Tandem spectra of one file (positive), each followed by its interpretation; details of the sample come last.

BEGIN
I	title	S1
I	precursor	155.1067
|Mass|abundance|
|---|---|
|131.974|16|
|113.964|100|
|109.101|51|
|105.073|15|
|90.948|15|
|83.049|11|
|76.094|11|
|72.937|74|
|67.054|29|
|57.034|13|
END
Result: Ion C9H15O2+, likely [M+H]+ of C9H14O2; structure open. Much of the strong signal is not assigned to this ion. The spectrum may be mixed. Retention 7.2 min. Collision energy 40.

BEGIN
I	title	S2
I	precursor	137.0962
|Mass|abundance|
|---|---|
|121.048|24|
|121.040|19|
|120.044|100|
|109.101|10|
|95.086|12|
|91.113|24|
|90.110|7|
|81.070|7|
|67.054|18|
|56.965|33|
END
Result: Best ion formula, uncertain: C9H13O+. Another ion of the same compound would help confirm this. Much of the strong signal is not assigned to this ion. Retention 7.2 min. Collision energy 40.

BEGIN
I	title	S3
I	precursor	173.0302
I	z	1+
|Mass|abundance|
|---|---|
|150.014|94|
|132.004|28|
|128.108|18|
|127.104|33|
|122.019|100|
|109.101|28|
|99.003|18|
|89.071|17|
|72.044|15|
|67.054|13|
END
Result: Not annotated. Retention 7.2 min. Collision energy 40.

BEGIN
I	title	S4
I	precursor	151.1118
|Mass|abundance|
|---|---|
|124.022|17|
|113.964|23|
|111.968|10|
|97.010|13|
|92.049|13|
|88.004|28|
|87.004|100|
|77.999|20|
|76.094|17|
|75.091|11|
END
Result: Best ion formula, uncertain: C10H15O+. Much of the strong signal is not assigned to this ion. The spectrum may be mixed. Retention 7.2 min. Collision energy 40.

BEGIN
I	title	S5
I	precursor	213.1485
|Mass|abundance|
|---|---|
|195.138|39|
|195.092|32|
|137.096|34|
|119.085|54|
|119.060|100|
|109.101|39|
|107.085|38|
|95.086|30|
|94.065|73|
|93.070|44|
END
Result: Ion C12H21O3+, likely [M+H]+ of C12H20O3; structure open. Confidence 0.95. Retention 7.2 min. Collision energy 40.
Peak formulas, by exact mass: 195.138 C12H19O2+ | 137.096 C9H13O+ | 119.085 C9H11+ | 109.101 C8H13+ | 107.085 C8H11+ | 95.086 C7H11+ | 93.070 C7H9+

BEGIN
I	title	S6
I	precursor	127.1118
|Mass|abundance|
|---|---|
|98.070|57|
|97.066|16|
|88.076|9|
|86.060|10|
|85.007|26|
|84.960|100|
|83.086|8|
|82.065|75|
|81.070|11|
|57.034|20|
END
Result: Ion C8H15O+, likely [M+H]+ of C8H14O; structure open. Much of the strong signal is not assigned to this ion. The spectrum may be mixed. Retention 7.2 min. Collision energy 40.

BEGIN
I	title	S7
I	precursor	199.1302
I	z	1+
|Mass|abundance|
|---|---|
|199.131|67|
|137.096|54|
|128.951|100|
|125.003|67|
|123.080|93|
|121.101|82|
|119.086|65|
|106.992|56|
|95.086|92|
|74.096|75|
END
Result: By mass alone: 123.080 C8H11O+, 74.096 C4H12N+. Retention 7.2 min. Collision energy 40.

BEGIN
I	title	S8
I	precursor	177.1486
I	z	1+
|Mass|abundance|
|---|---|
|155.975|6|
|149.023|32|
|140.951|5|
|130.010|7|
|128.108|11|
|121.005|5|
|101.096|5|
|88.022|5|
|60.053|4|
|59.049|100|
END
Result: Best ion formula, uncertain: C9H21O3+. The call may need more than this one scan. Confidence 0.84. Retention 7.2 min. Collision energy 40.
Peak formulas, by exact mass: 101.096 C6H13O+ | 59.049 C3H7O+

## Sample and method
Organism or sample type: Caenorhabditis elegans
Treatment: heat shock
Extract: Unfractionated
Method: positive mode
Study: Heatshock response of C. elegans using IROA (II)
Repository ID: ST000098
